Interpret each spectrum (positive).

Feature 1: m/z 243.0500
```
> 123.0442 13 (C7H7O2+);
> 133.0286 10 (C8H5O2+);
> 137.0598 15 (C8H9O2+);
> 140.0469 59 (C7H8O3+•);
> 155.0704 100 (C8H11O3+);
> 165.0548 21 (C9H9O3+);
> 179.0705 11;
> 180.0416 12 (C9H8O4+•);
> 181.0497 62 (C9H9O4+);
> 193.0497 28;
> 195.0652 13;
> 207.0654 28;
> 215.0592 14;
> 225.0760 18
```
C10H11O7+; most likely C10H10O7 as [M+H]+. No structure assigned. Confidence 0.71. RT 1.1 min.

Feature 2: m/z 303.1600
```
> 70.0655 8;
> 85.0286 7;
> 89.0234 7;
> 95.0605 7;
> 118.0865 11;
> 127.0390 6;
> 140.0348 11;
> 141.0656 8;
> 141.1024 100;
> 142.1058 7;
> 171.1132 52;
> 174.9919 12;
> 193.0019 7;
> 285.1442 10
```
By mass alone: 141.0656 C6H9N2O2+, 118.0865 C5H12NO2+, 95.0605 C5H7N2+, 89.0234 C3H5O3+, 85.0286 C4H5O2+, 70.0655 C4H8N+. RT 0.4 min.

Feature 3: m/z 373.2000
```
> 193.1337 19 (C11H17N2O+);
> 211.1443 100 (C11H19N2O2+);
> 212.1478 13
```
Ion formula probably C17H29N2O7+. Confidence 0.61. RT 1.3 min.

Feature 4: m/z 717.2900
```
> 131.0498 7 (C9H7O+);
> 137.0599 100 (C8H9O2+);
> 138.0630 8;
> 145.0287 38 (C9H5O2+);
> 151.0755 27 (C9H11O2+);
> 163.0756 20 (C10H11O2+);
> 175.0754 17 (C11H11O2+);
> 177.0549 88 (C10H9O3+);
> 178.0582 9;
> 189.0912 8 (C12H13O2+);
> 191.0708 7 (C11H11O3+);
> 255.1021 6 (C16H15O3+);
> 287.1279 19 (C17H19O4+);
> 351.1602 7 (C22H23O4+)
```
C40H45O12+; most likely C40H44O12 as [M+H]+. No structure assigned. Confidence 0.89. RT 3.0 min.

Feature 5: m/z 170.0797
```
> 81.0701 39 (C6H9+);
> 89.0711 34;
> 95.0856 41 (C7H11+);
> 105.0701 29;
> 107.0857 39;
> 109.0286 38 (C6H5O2+);
> 109.0649 62 (C7H9O+);
> 111.0442 44 (C6H7O2+);
> 123.0806 55;
> 125.0599 62 (C7H9O2+);
> 133.0649 53;
> 139.0390 30 (C7H7O3+);
> 141.0547 100 (C7H9O3+);
> 151.0755 57
```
Ion formula probably C8H12NO3+. Confidence 0.83. RT 1.0 min.

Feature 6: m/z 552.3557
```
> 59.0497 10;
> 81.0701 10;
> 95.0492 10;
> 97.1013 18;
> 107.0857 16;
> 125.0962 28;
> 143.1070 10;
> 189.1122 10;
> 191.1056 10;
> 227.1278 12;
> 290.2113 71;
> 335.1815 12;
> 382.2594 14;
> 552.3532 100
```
Ranked ion formulas (unconfirmed): C30H50NO8+ (95% of fragment height). By mass alone: 107.0857 C8H11+, 97.1013 C7H13+, 81.0701 C6H9+, 59.0497 C3H7O+. RT 3.1 min.

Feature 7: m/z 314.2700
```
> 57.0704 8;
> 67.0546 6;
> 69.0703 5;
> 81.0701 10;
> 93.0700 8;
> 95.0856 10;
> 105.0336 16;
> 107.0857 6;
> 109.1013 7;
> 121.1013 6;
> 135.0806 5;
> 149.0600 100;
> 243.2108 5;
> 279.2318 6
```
The ion is C18H36NO3+. RT 4.2 min.

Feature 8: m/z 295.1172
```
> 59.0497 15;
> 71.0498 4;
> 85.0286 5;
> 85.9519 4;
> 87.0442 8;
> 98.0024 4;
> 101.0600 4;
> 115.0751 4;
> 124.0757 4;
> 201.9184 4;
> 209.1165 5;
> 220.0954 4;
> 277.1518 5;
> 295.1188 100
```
Ranked ion formulas (unconfirmed): C15H19O6+ (66% of fragment height). If right, neutral C15H18O6, [M+H]+. If C15H19O6+: main product ions: 209.1165 C12H17O3+, 115.0751 C6H11O2+, 101.0600 C5H9O2+, 87.0442 C4H7O2+, 85.0286 C4H5O2+, 71.0498 C4H7O+, 59.0497 C3H7O+. Mass differences fit C3H2O3 to 209.1165. RT 0.6 min.

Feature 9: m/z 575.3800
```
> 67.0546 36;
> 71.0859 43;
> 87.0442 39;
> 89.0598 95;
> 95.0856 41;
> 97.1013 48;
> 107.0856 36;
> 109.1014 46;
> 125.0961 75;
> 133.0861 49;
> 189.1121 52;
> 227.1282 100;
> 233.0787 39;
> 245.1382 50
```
Ranked ion formulas (unconfirmed): C30H55O10+ (92% of fragment height). If right, neutral C30H54O10, [M+H]+. If C30H55O10+: peaks explained: 245.1382 C12H21O5+, 227.1282 C12H19O4+, 189.1121 C9H17O4+, 133.0861 C6H13O3+, 109.1014 C8H13+, 107.0856 C8H11+, 97.1013 C7H13+, 95.0856 C7H11+, 89.0598 C4H9O2+, 87.0442 C4H7O2+, 71.0859 C5H11+, 67.0546 C5H7+. RT 4.2 min.

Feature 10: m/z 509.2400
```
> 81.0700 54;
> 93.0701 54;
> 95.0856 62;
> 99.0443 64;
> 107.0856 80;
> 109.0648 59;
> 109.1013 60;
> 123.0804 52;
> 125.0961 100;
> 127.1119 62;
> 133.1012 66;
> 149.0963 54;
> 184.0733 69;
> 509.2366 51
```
By mass alone: 133.1012 C10H13+, 109.1013 C8H13+, 107.0856 C8H11+, 95.0856 C7H11+, 93.0701 C7H9+, 81.0700 C6H9+. RT 3.2 min.

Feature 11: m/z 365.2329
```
> 81.0701 22 (C6H9+);
> 93.0701 21 (C7H9+);
> 95.0857 25 (C7H11+);
> 99.0441 17 (C5H7O2+);
> 107.0856 25 (C8H11+);
> 109.0648 19 (C7H9O+);
> 109.1014 17 (C8H13+);
> 121.1013 18;
> 123.0418 29;
> 123.0806 21;
> 125.0962 24;
> 127.1119 25 (C8H15O+);
> 155.1069 18 (C9H15O2+);
> 365.2314 100 (precursor)
```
Ion formula probably C21H33O5+. Confidence 0.77. RT 3.0 min.
Candidates for C21H32O5 [M+H]+, with the chance of each: 0.08 Pteridic acid A, CCC1C=CC2(OC1C)OC(C(C)C=CC=CC(=O)O)C(C)C(O)C2C | 0.04 Mycinamicin IV aglycone, CCC1OC(=O)C=CC(C)C(O)C(C)CC(C)C(=O)C=CC=CC1CO | 0.88 other

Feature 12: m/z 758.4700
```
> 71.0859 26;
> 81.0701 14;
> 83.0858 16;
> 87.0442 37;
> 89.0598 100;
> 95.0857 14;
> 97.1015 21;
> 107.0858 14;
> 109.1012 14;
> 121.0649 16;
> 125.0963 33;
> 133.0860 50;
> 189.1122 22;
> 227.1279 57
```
Ranked ion formulas (unconfirmed): C39H68NO13+ (100% of fragment height). By mass alone: 109.1012 C8H13+, 107.0858 C8H11+, 97.1015 C7H13+, 95.0857 C7H11+, 89.0598 C4H9O2+, 87.0442 C4H7O2+, 83.0858 C6H11+, 81.0701 C6H9+, 71.0859 C5H11+. RT 4.2 min.

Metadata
Organism: Homo sapiens
Mass spectrometer: Q Exactive
Time: day 4
Material: arm skin swab
Method: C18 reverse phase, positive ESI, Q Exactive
Extract: ethanol-water (9:1)
MassIVE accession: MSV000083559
